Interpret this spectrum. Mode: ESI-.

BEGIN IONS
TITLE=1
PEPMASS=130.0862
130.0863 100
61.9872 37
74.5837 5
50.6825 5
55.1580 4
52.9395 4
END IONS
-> Composition C6H12NO2-; not identified further. RT 7.1 min. Collision energy 30.

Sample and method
Source: Arabidopsis thaliana
MS platform: Thermo Q Exactive HF hybrid Orbitrap
Preparation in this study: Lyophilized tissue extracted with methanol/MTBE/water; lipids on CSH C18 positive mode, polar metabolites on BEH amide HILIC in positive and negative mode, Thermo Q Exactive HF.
Material: plant tissue
Method: HILIC amide, negative mode
Project: Arabidopsis Nit1 knockout metabolomics
Accession: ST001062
